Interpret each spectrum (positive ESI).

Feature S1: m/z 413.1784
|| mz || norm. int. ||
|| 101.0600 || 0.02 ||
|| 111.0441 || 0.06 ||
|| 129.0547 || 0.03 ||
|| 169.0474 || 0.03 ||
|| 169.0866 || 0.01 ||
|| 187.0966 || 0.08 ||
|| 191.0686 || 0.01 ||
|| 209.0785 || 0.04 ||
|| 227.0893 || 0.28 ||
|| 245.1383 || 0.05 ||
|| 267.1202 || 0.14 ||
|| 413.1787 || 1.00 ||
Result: Low-mass fragments fit 129.0547 C6H9O3+, 111.0441 C6H7O2+, 101.0600 C5H9O2+. Retention 6.8 min.

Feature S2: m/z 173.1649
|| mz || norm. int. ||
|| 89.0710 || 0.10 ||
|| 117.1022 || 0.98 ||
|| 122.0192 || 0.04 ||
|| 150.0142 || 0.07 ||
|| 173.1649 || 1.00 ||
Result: Low-mass fragments fit 117.1022 C5H13N2O+, 89.0710 C3H9N2O+. Retention 6.5 min.

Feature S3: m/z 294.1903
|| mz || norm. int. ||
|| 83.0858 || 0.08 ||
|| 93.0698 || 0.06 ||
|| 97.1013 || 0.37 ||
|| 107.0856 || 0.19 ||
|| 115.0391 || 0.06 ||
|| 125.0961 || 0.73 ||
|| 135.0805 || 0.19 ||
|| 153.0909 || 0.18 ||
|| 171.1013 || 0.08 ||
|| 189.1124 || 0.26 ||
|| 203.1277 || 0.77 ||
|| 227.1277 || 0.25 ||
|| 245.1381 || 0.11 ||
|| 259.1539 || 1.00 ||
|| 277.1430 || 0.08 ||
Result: Low-mass fragments fit 135.0805 C9H11O+, 125.0961 C8H13O+, 97.1013 C7H13+. Retention 6.5 min.

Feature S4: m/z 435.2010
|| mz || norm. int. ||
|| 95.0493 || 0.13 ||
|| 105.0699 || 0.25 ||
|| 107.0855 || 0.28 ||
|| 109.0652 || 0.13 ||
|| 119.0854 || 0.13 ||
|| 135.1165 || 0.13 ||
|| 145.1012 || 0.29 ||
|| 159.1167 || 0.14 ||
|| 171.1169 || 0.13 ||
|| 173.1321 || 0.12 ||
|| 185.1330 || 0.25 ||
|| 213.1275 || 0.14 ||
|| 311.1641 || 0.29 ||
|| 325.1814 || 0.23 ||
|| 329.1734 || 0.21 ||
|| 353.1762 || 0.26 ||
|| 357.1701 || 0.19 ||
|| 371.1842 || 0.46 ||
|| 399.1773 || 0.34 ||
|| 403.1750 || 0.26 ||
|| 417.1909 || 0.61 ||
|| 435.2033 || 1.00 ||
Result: Low-mass fragments fit 145.1012 C11H13+, 107.0855 C8H11+, 105.0699 C8H9+. Retention 6.7 min.

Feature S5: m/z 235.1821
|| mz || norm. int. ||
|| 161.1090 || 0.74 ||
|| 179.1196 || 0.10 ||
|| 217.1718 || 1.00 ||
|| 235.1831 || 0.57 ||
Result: Unassigned. Retention 6.6 min.

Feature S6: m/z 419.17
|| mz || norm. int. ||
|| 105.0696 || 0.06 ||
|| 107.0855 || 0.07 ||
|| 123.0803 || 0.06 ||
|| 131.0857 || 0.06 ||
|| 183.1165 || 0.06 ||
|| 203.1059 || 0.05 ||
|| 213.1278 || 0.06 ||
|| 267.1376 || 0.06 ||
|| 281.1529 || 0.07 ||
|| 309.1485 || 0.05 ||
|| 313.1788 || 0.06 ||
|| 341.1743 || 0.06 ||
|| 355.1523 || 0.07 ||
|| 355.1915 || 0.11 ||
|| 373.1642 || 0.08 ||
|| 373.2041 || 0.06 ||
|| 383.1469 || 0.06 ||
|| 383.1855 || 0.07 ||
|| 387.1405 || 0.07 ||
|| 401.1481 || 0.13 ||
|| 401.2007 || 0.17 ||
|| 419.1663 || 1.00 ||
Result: Low-mass fragments fit 131.0857 C10H11+, 123.0803 C8H11O+, 107.0855 C8H11+. Retention 6.5 min.

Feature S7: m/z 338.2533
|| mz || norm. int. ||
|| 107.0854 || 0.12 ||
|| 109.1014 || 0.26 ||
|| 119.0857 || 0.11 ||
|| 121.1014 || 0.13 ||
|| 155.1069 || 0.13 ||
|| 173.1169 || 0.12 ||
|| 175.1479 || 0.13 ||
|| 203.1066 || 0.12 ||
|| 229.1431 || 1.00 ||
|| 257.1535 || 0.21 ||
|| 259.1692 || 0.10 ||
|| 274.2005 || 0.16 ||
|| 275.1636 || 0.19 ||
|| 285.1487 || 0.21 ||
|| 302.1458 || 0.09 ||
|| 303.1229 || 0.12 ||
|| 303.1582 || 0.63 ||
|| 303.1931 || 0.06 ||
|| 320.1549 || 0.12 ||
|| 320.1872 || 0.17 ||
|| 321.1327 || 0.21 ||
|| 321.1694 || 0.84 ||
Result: Low-mass fragments fit 121.1014 C9H13+, 109.1014 C8H13+, 107.0854 C8H11+. Retention 6.7 min.

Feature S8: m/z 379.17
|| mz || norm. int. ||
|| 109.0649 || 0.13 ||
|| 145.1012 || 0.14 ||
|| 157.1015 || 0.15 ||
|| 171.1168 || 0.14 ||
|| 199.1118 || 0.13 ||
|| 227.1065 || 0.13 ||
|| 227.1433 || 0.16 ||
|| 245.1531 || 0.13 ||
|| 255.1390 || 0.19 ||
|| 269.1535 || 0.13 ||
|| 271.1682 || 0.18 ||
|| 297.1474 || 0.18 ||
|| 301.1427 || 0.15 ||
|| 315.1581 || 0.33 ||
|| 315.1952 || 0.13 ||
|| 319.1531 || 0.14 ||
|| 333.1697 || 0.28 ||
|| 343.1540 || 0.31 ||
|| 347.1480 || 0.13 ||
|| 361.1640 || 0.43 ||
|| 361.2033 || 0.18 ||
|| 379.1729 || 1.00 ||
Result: Reads as calcium adduct ion (CaC15H33NO5S+). (p = 0.60). Retention 6.6 min.

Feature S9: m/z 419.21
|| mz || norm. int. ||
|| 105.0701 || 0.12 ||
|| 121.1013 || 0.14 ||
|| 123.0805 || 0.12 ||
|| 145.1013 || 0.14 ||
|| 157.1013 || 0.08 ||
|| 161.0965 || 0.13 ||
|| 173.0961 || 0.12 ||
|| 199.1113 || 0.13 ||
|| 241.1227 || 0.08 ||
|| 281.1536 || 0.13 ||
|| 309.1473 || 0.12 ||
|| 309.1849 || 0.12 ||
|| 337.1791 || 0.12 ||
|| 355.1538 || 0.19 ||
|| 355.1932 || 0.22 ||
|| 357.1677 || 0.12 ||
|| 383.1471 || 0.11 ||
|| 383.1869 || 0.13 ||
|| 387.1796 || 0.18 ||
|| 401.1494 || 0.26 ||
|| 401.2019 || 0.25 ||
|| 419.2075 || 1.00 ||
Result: Low-mass fragments fit 145.1013 C11H13+, 121.1013 C9H13+, 105.0701 C8H9+. Retention 6.7 min.

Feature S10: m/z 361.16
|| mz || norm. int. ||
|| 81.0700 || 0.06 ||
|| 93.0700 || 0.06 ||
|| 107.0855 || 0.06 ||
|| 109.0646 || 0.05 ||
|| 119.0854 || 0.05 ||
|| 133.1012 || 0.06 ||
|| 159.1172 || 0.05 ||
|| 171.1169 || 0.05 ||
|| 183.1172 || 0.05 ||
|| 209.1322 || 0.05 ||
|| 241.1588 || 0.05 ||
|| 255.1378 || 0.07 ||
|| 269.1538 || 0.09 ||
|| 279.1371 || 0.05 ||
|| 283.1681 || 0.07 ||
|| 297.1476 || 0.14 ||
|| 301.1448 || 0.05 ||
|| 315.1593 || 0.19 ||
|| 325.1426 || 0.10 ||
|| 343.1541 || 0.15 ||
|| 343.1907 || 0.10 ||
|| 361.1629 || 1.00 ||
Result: Low-mass fragments fit 133.1012 C10H13+, 107.0855 C8H11+, 93.0700 C7H9+. Retention 6.7 min.

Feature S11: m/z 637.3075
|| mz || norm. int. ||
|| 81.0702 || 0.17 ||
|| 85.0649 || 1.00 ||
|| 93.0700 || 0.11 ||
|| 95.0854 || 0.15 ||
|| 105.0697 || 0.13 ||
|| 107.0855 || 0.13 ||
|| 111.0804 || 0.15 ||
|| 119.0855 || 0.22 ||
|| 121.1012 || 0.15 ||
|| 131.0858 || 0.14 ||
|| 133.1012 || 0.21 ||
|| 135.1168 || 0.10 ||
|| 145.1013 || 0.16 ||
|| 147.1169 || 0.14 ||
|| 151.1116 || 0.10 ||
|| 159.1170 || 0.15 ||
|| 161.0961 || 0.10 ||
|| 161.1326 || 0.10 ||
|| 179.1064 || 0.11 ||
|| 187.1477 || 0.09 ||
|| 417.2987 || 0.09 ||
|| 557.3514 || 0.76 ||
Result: Low-mass fragments fit 133.1012 C10H13+, 119.0855 C9H11+, 85.0649 C5H9O+. Retention 6.6 min.

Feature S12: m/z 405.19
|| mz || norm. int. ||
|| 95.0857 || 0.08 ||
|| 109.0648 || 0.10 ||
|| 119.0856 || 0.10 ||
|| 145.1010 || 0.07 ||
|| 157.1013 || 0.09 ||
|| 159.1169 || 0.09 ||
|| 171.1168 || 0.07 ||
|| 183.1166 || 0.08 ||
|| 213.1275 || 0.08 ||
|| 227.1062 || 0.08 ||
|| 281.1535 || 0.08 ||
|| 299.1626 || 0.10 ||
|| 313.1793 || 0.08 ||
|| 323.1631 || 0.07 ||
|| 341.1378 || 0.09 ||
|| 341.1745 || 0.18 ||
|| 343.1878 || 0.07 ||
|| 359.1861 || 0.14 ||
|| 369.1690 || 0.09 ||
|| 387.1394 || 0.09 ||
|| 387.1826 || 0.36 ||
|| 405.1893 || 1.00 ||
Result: Low-mass fragments fit 157.1013 C12H13+, 119.0856 C9H11+, 109.0648 C7H9O+. Retention 6.6 min.

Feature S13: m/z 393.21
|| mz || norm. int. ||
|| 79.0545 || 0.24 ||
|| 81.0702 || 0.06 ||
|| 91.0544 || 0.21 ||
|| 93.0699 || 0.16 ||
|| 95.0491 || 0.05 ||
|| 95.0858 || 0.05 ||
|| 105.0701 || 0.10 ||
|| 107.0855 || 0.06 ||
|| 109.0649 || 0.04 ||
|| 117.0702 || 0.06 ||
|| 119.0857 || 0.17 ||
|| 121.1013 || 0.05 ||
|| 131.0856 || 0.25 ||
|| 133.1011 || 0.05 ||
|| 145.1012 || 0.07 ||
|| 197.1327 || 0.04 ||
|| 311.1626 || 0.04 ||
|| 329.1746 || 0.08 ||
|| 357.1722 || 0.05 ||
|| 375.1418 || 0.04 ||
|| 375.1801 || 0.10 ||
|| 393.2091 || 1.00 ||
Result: Low-mass fragments fit 131.0856 C10H11+, 91.0544 C7H7+, 79.0545 C6H7+. Possible markers: 91.0544 (benzyl or tropylium). Retention 6.8 min.

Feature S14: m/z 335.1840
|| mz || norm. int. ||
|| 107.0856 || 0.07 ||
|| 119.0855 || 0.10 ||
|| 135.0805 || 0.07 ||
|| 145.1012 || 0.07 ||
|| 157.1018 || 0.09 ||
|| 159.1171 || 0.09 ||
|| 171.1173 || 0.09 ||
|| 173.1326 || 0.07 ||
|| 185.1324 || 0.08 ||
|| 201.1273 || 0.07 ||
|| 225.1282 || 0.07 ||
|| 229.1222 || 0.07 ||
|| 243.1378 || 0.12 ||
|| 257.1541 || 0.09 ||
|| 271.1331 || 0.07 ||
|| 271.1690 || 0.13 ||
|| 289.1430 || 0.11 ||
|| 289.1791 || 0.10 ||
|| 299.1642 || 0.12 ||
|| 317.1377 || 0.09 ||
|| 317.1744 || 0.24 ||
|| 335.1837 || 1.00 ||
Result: Low-mass fragments fit 159.1171 C12H15+, 157.1018 C12H13+, 119.0855 C9H11+. Retention 6.8 min.

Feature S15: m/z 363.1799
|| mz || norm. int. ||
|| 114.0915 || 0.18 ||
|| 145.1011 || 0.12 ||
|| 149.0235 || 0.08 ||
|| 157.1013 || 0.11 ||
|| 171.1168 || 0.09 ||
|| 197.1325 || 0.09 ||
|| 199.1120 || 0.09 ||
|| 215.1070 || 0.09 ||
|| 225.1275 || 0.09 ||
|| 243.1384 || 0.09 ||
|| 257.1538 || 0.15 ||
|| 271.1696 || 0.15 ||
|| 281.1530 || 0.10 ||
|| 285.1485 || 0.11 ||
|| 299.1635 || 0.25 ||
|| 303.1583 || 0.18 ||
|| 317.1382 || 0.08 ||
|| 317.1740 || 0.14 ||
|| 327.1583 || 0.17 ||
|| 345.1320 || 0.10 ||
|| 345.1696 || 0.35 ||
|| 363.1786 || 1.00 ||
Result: Low-mass fragments fit 157.1013 C12H13+, 145.1011 C11H13+, 114.0915 C6H12NO+. Retention 6.8 min.

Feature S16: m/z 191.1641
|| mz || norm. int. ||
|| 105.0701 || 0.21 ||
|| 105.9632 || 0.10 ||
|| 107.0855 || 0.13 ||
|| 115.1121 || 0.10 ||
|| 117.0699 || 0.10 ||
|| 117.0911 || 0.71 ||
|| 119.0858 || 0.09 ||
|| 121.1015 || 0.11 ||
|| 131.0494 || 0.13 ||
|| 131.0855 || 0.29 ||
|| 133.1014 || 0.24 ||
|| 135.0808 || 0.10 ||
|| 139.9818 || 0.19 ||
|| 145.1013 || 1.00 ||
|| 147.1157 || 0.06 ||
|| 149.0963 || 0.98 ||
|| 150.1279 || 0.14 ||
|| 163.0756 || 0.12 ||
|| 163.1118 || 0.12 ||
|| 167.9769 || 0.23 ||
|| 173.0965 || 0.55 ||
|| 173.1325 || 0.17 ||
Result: Low-mass fragments fit 117.0911 C6H13O2+, 115.1121 C7H15O+. Retention 6.7 min.

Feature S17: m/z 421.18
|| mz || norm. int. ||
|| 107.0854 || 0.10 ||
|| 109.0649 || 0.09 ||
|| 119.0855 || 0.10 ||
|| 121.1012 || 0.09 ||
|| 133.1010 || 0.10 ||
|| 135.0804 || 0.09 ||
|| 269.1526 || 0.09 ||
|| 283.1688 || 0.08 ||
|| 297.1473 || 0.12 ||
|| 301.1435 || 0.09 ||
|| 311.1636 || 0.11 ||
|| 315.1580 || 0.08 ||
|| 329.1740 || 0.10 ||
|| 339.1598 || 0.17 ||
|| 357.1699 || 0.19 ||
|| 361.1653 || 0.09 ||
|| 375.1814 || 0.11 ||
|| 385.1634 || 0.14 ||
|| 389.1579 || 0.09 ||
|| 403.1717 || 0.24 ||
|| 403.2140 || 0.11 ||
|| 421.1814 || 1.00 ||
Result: Low-mass fragments fit 133.1010 C10H13+, 119.0855 C9H11+, 107.0854 C8H11+. Retention 6.5 min.

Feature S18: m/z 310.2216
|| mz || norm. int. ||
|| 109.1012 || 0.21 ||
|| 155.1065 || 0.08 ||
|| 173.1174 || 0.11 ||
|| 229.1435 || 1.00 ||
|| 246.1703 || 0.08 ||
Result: Low-mass fragments fit 109.1012 C8H13+. Retention 6.7 min.

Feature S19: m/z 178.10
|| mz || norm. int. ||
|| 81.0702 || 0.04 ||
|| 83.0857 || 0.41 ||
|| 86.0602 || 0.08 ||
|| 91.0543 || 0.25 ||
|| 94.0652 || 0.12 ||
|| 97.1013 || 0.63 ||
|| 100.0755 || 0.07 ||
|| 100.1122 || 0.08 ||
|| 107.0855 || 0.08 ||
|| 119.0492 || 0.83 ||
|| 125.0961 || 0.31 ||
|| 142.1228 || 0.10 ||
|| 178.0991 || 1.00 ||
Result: Low-mass fragments fit 125.0961 C8H13O+, 97.1013 C7H13+, 83.0857 C6H11+. Retention 6.7 min.

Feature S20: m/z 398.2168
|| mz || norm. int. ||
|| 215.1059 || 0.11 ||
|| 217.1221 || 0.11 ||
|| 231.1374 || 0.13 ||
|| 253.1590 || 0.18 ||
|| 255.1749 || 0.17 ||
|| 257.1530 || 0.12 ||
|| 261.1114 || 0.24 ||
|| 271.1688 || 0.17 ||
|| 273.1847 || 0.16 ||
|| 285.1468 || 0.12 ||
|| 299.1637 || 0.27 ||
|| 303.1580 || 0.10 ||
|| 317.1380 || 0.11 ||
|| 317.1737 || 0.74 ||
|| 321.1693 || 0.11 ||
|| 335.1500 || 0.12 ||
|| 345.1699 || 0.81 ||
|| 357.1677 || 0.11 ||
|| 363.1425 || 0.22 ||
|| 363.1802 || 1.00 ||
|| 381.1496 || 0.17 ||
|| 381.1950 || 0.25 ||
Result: Unknown. Retention 6.6 min.

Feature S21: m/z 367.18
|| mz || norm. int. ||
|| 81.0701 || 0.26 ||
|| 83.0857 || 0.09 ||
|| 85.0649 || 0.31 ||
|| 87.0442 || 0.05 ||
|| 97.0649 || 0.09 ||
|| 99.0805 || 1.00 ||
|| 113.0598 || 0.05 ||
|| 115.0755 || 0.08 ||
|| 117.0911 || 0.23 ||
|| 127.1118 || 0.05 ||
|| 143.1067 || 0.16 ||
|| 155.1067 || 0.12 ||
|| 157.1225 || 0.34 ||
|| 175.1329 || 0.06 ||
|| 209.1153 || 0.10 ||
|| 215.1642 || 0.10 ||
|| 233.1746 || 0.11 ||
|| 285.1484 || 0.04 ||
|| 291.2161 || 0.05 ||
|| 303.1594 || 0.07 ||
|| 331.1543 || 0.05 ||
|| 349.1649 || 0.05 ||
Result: Low-mass fragments fit 157.1225 C9H17O2+, 99.0805 C6H11O+, 85.0649 C5H9O+. Retention 6.5 min.

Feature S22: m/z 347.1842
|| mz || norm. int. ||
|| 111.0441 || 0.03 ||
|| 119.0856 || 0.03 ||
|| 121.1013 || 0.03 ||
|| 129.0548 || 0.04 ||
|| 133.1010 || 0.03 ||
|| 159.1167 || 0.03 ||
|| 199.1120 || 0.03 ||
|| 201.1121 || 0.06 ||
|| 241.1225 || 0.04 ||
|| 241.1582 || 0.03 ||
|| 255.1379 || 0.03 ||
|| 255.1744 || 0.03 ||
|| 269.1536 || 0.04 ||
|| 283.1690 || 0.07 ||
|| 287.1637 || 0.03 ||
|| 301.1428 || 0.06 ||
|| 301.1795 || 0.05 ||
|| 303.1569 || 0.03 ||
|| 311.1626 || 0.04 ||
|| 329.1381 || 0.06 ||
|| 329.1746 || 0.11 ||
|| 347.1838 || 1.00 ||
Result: Low-mass fragments fit 159.1167 C12H15+, 133.1010 C10H13+, 129.0548 C6H9O3+. Retention 6.7 min.

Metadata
Source given for the study: environmental samples
MS platform: Q Exactive
Run details: extract: PPL solid phase extraction; setting: coral reef; material: coral reef seawater dissolved organic matter
Dataset: Coral Reef DOM - HRAMP
Accession: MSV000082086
